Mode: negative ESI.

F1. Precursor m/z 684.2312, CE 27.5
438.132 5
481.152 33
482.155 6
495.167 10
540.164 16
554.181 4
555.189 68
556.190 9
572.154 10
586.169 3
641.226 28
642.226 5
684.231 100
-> Losses from the precursor: HNCO to 641.226, C5H7NO3 to 555.189, C8H13NO5 to 481.152.

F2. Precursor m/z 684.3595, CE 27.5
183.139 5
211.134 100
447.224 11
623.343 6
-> Formula candidates: C34H54NO13- (score 0.78, explains 95%). Under C34H54NO13-: main product ions: 623.343 C33H51O11-, 447.224 C21H35O10-, 211.134 C12H19O3-, 183.139 C11H19O2-.

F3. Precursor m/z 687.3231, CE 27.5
59.014 12 C2H3O2-
61.988 34
71.014 16 C3H3O2-
83.050 6 C5H7O-
89.024 7 C3H5O3-
101.024 7 C4H5O3-
108.022 7
109.029 7 C6H5O2-
111.045 5 C6H7O2-
113.024 4 C5H5O3-
125.024 5 C6H5O3-
161.045 15 C6H9O5-
161.097 5 C11H13O-
163.113 8 C11H15O-
165.128 6 C11H17O-
169.014 4 C7H5O5-
169.123 22 C10H17O2-
171.103 22 C9H15O3-
179.108 7 C11H15O2-
197.118 47 C11H17O3-
205.087 5 C12H13O3-
209.118 100 C12H17O3-
210.121 5
223.097 17 C12H15O4-
225.113 7 C12H17O4-
227.129 12 C12H19O4-
253.093 8 C9H17O8-
271.082 11 C12H15O7-
373.259 16 C20H37O6-
459.185 4
669.310 8
687.321 96 C33H51O15- (precursor)
-> Best ion formula, uncertain: C33H51O15-. (p = 0.81).

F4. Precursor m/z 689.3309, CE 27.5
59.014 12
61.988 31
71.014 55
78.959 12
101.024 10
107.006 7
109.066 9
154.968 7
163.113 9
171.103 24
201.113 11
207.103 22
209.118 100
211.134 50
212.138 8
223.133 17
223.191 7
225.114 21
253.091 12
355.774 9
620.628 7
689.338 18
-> By mass alone: 171.103 C9H15O3-, 163.113 C11H15O-, 109.066 C7H9O-, 101.024 C4H5O3-, 71.014 C3H3O2-, 59.014 C2H3O2-.

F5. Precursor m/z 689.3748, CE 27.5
59.014 5 C2H3O2-
61.988 6
71.014 6 C3H3O2-
183.139 7 C11H19O2-
209.118 86 C12H17O3-
211.134 100 C12H19O3-
227.129 14 C12H19O4-
253.093 7 C9H17O8-
447.224 7 C21H35O10-
-> Best ion formula, uncertain: C34H57O14-. (p = 0.66).

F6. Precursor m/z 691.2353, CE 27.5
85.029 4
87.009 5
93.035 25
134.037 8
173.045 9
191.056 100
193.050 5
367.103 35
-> By mass alone: 93.035 C6H5O-, 87.009 C3H3O3-.

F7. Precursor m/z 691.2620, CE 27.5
122.061 8 C7H8NO-
136.077 7 C8H10NO-
150.056 8 C8H8NO2-
229.098 11 C13H13N2O2-
230.120 9
245.093 4 C13H13N2O3-
257.093 6 C14H13N2O3-
273.124 20 C15H17N2O3-
317.114 15 C16H17N2O5-
335.125 100 C16H19N2O6-
336.128 7
-> Best ion formula, uncertain: C35H39N4O11-. (p = 0.51).

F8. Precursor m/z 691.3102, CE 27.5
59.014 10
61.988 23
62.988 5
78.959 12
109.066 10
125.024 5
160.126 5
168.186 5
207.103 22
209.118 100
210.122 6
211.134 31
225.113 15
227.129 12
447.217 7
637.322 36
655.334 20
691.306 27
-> Losses from the precursor: HCl to 655.334. By mass alone: 125.024 C6H5O3-, 109.066 C7H9O-, 59.014 C2H3O2-.

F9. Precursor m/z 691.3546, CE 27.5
61.988 4
83.050 4 C5H7O-
201.113 23 C10H17O4-
209.118 100 C12H17O3-
210.122 5
227.129 15 C12H19O4-
253.093 9 C9H17O8-
-> Best ion formula, uncertain: C33H55O15-. (p = 0.51).

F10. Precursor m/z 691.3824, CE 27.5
78.959 42 O3P-
83.050 11 C5H7O-
96.969 4 H2O4P-
152.996 66 C3H6O5P-
165.128 5 C11H17O-
171.006 6 C3H8O6P-
209.118 95 C12H17O3-
210.121 4
227.032 5 C6H12O7P-
227.128 11 C12H19O4-
253.217 22 C16H29O2-
363.121 6 C15H24O8P-
437.159 9 C18H30O10P-
455.169 100 C18H32O11P-
456.171 6
691.382 92 C34H60O12P- (precursor)
-> Best ion formula, uncertain: C34H60O12P-.

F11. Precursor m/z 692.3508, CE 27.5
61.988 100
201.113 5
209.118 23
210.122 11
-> No confident match or formula.

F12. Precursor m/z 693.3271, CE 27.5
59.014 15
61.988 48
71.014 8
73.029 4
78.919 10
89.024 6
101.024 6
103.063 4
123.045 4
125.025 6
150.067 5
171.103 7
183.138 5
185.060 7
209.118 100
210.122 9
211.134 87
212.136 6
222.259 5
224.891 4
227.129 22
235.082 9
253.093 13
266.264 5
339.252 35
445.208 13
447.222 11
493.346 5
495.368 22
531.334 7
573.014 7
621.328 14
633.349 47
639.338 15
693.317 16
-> By mass alone: 171.103 C9H15O3-, 125.025 C6H5O3-, 101.024 C4H5O3-, 89.024 C3H5O3-, 71.014 C3H3O2-, 59.014 C2H3O2-.

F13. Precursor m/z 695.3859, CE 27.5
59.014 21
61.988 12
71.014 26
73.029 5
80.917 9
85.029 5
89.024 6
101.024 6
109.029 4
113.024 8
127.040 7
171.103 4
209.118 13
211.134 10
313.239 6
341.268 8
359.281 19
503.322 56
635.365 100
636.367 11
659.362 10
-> Losses from the precursor: C2H4O2 to 635.365. By mass alone: 127.040 C6H7O3-, 113.024 C5H5O3-, 101.024 C4H5O3-, 89.024 C3H5O3-, 71.014 C3H3O2-, 59.014 C2H3O2-.

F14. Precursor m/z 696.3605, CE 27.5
59.014 5 C2H3O2-
61.988 4
183.139 5 C11H19O2-
205.123 6 C13H17O2-
211.134 100 C12H19O3-
223.134 78 C13H19O3-
253.092 7 C9H17O8-
441.213 4 C22H33O9-
447.224 11 C21H35O10-
459.222 16 C22H35O10-
653.352 6 C34H53O12- loss of HNCO
-> Best ion formula, uncertain: C35H54NO13-. (p = 0.51).

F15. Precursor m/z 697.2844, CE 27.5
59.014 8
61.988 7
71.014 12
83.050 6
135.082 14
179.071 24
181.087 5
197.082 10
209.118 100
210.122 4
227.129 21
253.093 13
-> By mass alone: 135.082 C9H11O-, 83.050 C5H7O-, 71.014 C3H3O2-, 59.014 C2H3O2-. Formula candidates: C32H45N2O15- (score 0.11, explains 97%).

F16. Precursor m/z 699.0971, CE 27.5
71.014 6 C3H3O2-
107.014 14
123.009 7
124.017 10 C6H4O3-•
125.024 23 C6H5O3-
139.040 13 C7H7O3-
168.006 13 C7H4O5-•
169.014 25 C7H5O5-
183.030 49 C8H7O5-
327.073 7 C14H15O9-
479.083 100 C21H19O13-
480.087 5
663.121 5 C29H27O18- loss of HCl
-> Best ion formula, uncertain: C29H28ClO18-. (p = 0.58).

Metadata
Source given for the study: Bergenia purpurascens
MS platform: Q Exactive
Project: Reference metabolome of Bergenia purpurascens, several tissues, redundant spectra removed
